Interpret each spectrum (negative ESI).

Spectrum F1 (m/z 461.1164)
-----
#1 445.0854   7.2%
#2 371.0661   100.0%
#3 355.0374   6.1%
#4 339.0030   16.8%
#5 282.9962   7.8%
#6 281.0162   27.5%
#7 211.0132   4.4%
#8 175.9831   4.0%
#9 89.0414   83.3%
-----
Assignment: Unknown. Retention time: 1.1 min.

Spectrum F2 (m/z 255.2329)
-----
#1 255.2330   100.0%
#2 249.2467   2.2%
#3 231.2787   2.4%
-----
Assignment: Best ion formula, uncertain: C16H31O2-. This scan alone may not settle the call. Retention time: 1.2 min.

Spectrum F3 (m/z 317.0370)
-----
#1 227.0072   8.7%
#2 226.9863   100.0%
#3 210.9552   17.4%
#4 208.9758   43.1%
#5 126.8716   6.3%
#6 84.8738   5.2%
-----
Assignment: Likely inorganic or metal-containing ion. Retention time: 1.2 min.

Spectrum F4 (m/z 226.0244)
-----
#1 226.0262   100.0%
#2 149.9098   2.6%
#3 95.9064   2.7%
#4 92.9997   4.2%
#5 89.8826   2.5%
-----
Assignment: Likely inorganic or metal-containing ion. Retention time: 1.2 min.

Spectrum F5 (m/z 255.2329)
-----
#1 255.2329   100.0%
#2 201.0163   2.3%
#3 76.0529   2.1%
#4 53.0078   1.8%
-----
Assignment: Best ion formula, uncertain: C16H31O2-. Retention time: 1.3 min.

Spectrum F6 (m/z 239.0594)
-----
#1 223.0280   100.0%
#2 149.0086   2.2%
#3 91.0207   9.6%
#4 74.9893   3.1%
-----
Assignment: Candidate ion formulas, none certain: C11H12ClN2O2- (91% of fragment height). If right, neutral C11H13ClN2O2, [M-H]-. Retention time: 1.3 min.

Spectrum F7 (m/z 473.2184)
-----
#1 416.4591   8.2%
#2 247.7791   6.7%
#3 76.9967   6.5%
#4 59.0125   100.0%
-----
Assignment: Best ion formula, uncertain: C26H33O8-. Retention time: 1.6 min.

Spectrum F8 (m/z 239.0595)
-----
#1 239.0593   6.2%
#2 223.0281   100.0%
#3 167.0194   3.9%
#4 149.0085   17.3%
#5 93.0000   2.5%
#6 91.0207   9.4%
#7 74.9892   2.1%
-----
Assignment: Candidate ion formulas, none certain: C11H12ClN2O2- (51% of fragment height). Retention time: 1.9 min.

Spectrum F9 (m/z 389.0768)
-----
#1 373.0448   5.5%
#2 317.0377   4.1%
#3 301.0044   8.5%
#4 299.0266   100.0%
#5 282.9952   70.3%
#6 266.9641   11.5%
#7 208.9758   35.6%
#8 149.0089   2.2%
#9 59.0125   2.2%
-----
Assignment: Candidate ion formulas, none certain: C13H17N4O8S- (84% of fragment height); C12H21O12S- (76% of fragment height). Retention time: 2.0 min.

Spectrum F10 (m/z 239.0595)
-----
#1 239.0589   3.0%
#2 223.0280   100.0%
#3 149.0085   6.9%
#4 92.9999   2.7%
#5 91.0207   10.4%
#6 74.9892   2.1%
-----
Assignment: Candidate ion formulas, none certain: C11H12ClN2O2- (65% of fragment height). Retention time: 2.0 min.

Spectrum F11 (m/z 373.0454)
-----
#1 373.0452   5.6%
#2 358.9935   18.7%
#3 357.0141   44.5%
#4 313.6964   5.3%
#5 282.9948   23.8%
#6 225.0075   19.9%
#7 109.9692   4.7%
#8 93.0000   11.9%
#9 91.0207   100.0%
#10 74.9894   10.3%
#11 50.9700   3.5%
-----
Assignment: Candidate ion formulas, none certain: C12H13N4O8S- (80% of fragment height). Retention time: 2.0 min.

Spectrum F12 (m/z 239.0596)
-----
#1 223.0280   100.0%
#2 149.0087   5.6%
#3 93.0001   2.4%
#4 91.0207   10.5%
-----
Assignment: Candidate ion formulas, none certain: C8H15O6S- (67% of fragment height). Retention time: 2.2 min.

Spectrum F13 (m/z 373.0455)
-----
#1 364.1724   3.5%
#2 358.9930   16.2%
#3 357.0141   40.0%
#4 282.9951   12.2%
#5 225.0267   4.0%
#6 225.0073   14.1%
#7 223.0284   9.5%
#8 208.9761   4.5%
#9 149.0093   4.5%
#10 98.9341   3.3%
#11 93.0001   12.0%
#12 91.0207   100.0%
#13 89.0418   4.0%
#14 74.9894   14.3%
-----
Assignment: Candidate ion formulas, none certain: C12H13N4O8S- (72% of fragment height). Retention time: 2.2 min.

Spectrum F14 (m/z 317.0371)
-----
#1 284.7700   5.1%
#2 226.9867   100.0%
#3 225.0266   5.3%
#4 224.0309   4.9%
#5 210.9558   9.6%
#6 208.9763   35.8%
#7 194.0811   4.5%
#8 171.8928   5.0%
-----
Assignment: Likely inorganic or metal-containing ion. Retention time: 2.2 min.

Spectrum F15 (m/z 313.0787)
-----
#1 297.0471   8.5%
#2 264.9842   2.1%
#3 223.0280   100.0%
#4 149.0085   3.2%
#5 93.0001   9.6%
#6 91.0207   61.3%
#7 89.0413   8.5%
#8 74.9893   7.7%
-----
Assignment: Candidate ion formulas, none certain: C14H18ClN2O2S- (69% of fragment height). Retention time: 2.2 min.

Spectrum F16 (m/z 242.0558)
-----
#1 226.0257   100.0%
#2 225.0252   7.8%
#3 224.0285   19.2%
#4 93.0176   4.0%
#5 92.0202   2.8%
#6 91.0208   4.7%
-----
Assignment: Candidate ion formulas, none certain: C12H8N3O3- (38% of fragment height). Retention time: 2.2 min.

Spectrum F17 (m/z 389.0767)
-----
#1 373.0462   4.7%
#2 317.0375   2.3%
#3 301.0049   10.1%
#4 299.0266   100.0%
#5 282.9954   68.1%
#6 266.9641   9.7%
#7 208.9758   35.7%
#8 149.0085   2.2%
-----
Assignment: Candidate ion formulas, none certain: C13H17N4O8S- (85% of fragment height). Retention time: 2.3 min.

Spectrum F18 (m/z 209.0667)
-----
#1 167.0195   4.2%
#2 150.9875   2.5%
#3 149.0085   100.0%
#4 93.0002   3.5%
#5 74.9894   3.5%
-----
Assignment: Candidate ion formulas, none certain: C6H8F3N4O- (69% of fragment height). If right, neutral C6H9F3N4O, [M-H]-. Retention time: 2.3 min.

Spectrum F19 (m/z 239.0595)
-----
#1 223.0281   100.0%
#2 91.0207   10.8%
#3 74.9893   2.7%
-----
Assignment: Candidate ion formulas, none certain: C8H15O6S- (64% of fragment height). Retention time: 2.3 min.

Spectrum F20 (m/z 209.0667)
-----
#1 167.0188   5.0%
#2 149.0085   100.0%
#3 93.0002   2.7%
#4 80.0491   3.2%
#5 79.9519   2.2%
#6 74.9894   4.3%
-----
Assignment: Candidate ion formulas, none certain: C6H8F3N4O- (64% of fragment height). If right, neutral C6H9F3N4O, [M-H]-. Retention time: 2.4 min.

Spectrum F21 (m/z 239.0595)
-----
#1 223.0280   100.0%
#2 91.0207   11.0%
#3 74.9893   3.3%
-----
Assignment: Candidate ion formulas, none certain: C8H15O6S- (57% of fragment height). Retention time: 2.5 min.

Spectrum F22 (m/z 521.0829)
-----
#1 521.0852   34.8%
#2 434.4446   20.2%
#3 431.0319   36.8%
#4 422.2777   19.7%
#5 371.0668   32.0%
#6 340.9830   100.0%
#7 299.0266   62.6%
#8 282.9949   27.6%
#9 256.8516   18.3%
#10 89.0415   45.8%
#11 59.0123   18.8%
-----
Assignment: Candidate ion formulas, none certain: C29H15ClFN4O3- (78% of fragment height). Retention time: 2.5 min.

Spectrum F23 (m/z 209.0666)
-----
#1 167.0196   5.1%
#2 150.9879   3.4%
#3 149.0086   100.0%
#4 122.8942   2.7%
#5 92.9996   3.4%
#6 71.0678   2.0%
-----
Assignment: Candidate ion formulas, none certain: C6H8F3N4O- (64% of fragment height). If right, neutral C6H9F3N4O, [M-H]-. Retention time: 2.5 min.

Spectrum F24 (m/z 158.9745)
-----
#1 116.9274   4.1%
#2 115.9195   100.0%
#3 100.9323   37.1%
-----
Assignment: Likely inorganic or metal-containing ion. Retention time: 2.5 min.

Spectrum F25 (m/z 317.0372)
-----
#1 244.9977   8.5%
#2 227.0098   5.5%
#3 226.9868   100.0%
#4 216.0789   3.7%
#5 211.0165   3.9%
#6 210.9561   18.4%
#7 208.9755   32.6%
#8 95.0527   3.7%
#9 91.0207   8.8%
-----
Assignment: Likely inorganic or metal-containing ion. Retention time: 2.6 min.

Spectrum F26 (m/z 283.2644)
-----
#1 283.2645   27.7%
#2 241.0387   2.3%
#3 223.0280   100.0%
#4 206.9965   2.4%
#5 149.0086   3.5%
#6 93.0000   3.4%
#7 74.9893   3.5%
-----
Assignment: Best ion formula, uncertain: C18H35O2-. Some main peaks are unassigned, so the spectrum may be mixed. Retention time: 2.6 min.

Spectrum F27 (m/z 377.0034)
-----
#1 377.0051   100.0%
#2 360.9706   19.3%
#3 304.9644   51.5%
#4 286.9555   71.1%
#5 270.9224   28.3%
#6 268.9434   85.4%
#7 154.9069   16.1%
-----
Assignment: Likely inorganic or metal-containing ion. Retention time: 2.6 min.

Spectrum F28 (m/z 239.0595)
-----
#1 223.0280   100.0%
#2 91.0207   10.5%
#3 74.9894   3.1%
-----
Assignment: Candidate ion formulas, none certain: C8H15O6S- (65% of fragment height). Retention time: 2.6 min.

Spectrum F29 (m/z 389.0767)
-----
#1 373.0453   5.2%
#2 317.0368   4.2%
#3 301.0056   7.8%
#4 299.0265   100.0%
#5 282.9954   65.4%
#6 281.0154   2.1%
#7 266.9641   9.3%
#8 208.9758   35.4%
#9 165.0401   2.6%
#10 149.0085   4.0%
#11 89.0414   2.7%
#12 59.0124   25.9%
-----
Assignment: Candidate ion formulas, none certain: C13H17N4O8S- (80% of fragment height). Retention time: 2.7 min.

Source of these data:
Sample origin: Homo sapiens
Acquired on: Thermo Scientific Q Exactive Orbitrap
Study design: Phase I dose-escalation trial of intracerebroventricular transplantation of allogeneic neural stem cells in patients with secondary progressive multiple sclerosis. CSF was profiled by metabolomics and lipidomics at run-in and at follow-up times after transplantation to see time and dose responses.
Method: lipidomics negative mode
Clinical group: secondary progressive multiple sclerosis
Material: cerebrospinal fluid
Time: run-in end (before transplantation)
Treatment: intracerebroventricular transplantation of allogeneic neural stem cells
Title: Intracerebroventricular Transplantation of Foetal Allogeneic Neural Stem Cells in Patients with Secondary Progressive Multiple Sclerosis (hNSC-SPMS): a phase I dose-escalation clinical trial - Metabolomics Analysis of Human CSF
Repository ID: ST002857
